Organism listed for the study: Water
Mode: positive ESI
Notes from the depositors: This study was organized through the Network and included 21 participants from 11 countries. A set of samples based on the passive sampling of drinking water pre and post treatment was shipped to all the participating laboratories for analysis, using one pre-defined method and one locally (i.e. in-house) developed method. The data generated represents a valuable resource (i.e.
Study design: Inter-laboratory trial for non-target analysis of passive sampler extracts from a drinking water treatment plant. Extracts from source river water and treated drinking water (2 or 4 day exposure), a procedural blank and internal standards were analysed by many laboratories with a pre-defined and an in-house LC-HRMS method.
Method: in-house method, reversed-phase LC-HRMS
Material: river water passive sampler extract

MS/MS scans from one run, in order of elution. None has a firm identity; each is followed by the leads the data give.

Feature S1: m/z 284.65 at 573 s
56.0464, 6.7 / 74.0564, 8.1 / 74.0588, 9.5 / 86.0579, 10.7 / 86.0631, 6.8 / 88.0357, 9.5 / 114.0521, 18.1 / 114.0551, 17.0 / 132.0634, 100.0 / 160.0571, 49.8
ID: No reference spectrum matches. No confident formula.

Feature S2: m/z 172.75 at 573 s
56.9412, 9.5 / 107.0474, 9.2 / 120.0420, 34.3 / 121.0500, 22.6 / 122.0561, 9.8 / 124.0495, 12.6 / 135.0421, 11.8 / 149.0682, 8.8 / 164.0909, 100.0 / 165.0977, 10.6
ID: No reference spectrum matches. No confident formula.

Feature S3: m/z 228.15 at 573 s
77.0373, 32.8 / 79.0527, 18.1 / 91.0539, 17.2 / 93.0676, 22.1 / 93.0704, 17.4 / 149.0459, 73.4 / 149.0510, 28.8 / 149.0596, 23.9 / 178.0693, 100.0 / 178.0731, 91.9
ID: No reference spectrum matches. No confident formula. Small ions: 93.0704 C7H9+, 91.0539 C7H7+. Possible markers: 91.0539 (benzyl or tropylium).

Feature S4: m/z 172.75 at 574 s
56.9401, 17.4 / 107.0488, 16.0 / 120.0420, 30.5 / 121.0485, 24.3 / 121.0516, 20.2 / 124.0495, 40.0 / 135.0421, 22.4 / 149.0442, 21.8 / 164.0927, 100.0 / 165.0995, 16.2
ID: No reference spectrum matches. No confident formula.

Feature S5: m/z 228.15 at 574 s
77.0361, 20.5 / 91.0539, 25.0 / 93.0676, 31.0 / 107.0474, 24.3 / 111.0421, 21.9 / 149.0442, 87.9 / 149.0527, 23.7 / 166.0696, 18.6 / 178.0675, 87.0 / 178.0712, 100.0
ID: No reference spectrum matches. No confident formula. Small ions: 91.0539 C7H7+. Possible markers: 91.0539 (benzyl or tropylium).

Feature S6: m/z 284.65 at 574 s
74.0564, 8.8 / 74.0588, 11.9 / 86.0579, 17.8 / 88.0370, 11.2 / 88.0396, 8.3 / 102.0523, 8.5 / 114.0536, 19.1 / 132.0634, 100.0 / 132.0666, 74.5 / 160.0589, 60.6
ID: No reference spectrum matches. No confident formula.

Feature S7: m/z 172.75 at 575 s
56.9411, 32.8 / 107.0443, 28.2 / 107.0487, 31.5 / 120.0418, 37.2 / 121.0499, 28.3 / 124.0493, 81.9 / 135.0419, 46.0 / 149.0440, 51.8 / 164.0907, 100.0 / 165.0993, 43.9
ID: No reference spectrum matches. No confident formula.

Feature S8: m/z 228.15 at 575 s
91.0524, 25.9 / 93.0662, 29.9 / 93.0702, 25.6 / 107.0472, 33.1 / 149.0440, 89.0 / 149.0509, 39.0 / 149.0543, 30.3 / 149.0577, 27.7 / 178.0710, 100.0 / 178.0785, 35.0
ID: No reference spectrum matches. No confident formula. Small ions: 93.0702 C7H9+.

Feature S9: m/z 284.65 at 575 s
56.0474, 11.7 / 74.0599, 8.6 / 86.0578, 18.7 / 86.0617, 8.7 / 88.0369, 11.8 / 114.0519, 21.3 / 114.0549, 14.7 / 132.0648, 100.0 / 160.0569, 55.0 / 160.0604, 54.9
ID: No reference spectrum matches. No confident formula. Small ions: 74.0599 C3H8NO+.

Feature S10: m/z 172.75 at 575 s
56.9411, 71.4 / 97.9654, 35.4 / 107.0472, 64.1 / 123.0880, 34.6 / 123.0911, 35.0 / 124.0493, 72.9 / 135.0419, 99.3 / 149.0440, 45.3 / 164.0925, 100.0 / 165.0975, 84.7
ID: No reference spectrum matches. No confident formula.

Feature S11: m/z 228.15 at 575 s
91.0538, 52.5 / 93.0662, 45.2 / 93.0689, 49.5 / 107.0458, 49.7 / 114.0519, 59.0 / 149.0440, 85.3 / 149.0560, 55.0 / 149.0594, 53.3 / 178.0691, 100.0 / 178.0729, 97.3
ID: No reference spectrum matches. No confident formula.

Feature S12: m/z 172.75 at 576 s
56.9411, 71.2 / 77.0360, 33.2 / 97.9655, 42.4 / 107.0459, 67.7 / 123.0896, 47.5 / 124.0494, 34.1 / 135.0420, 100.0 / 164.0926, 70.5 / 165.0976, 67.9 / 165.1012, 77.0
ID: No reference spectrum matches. No confident formula.

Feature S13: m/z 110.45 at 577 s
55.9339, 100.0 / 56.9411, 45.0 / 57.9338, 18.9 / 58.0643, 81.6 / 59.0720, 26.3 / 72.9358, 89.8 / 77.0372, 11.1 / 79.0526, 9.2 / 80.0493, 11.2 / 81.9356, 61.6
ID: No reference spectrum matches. No confident formula.

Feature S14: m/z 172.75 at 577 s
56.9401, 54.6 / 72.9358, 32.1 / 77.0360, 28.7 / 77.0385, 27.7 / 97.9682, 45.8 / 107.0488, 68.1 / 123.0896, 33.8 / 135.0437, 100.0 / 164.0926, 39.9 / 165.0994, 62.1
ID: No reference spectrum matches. No confident formula.

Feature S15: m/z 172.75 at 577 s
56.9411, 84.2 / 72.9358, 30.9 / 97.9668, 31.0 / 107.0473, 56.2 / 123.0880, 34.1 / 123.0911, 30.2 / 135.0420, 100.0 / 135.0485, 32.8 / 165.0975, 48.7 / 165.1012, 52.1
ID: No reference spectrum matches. No confident formula.

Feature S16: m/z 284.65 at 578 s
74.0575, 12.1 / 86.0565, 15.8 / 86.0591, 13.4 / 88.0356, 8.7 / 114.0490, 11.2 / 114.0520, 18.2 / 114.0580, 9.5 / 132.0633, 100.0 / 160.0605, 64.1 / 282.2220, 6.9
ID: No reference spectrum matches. No confident formula.

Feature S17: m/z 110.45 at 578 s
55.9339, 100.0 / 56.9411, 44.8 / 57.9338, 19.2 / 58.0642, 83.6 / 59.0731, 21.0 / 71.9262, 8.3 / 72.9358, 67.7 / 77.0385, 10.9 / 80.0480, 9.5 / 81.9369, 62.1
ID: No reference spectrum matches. No confident formula.

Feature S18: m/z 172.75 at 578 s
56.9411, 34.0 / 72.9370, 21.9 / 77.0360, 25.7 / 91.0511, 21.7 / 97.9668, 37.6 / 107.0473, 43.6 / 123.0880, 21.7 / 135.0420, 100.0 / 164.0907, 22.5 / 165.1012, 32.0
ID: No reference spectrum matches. No confident formula.

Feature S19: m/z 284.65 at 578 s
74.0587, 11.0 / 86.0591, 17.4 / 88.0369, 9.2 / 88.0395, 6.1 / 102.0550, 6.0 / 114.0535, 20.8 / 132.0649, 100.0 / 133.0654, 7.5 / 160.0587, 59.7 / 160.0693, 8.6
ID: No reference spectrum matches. No confident formula.

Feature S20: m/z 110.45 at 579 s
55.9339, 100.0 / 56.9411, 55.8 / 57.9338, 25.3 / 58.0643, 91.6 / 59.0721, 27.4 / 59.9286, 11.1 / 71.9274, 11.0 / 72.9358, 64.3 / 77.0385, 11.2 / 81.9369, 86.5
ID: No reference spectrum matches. No confident formula.

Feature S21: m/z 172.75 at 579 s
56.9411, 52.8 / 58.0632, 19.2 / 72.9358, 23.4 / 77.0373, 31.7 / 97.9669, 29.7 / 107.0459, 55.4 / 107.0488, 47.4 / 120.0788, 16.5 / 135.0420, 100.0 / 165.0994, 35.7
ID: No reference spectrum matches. No confident formula.

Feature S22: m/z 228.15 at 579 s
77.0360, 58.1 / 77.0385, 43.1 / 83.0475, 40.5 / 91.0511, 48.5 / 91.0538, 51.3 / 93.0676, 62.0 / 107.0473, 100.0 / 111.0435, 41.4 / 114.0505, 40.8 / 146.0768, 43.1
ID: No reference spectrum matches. No confident formula. Small ions: 91.0538 C7H7+, 77.0385 C6H5+. Possible markers: 91.0538 (benzyl or tropylium).

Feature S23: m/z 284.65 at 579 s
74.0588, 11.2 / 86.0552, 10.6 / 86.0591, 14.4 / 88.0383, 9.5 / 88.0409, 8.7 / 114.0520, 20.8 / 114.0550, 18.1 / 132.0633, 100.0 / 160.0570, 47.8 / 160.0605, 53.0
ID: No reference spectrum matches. No confident formula.

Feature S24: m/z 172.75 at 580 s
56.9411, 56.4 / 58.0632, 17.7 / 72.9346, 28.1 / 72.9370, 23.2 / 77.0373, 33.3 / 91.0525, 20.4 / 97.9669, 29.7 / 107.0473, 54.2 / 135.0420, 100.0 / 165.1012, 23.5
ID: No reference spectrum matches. No confident formula.

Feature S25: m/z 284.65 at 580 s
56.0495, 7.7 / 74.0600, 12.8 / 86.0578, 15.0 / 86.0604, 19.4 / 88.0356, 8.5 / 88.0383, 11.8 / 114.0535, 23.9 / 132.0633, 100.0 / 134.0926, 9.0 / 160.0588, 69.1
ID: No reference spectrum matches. No confident formula. Small ions: 74.0600 C3H8NO+, 56.0495 C3H6N+.

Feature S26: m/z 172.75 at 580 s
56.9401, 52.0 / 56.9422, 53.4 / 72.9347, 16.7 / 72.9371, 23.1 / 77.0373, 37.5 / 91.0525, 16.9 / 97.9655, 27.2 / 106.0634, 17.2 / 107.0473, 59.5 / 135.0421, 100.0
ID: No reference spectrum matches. No confident formula.

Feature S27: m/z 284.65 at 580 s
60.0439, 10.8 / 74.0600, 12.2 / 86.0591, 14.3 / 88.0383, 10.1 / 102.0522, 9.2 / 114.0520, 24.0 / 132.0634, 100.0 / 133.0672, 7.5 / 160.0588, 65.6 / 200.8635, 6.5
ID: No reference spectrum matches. No confident formula. Small ions: 74.0600 C3H8NO+.

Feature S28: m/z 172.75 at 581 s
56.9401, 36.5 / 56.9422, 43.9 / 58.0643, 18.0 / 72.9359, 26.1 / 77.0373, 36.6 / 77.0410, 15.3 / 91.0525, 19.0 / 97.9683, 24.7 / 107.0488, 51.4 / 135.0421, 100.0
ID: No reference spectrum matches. No confident formula.

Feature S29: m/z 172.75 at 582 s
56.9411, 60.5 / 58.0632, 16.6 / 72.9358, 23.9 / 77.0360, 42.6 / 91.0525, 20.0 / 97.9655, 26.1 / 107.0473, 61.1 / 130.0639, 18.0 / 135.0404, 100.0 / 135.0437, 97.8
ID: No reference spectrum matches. No confident formula.

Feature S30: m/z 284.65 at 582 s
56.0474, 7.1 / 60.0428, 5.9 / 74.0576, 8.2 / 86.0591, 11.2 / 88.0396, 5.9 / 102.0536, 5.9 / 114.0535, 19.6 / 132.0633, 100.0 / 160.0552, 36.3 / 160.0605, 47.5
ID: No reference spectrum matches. No confident formula.

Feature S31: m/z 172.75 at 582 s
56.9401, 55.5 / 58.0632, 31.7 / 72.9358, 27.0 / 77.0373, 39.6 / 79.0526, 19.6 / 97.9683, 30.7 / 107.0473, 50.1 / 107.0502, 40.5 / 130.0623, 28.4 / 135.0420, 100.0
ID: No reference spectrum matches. No confident formula.

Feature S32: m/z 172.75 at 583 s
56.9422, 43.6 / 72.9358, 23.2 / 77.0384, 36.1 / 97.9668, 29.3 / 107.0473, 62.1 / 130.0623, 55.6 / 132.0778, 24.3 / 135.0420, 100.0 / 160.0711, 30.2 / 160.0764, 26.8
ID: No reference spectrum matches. No confident formula.

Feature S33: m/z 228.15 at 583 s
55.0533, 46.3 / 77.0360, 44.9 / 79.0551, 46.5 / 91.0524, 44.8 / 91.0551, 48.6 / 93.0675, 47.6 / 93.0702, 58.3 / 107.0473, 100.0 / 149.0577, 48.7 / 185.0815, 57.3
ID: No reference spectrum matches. No confident formula. Small ions: 93.0702 C7H9+.

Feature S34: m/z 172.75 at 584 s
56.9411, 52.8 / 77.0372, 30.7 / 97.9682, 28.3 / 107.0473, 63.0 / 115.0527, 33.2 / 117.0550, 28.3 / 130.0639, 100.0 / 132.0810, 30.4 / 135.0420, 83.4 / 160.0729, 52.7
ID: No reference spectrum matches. No confident formula.
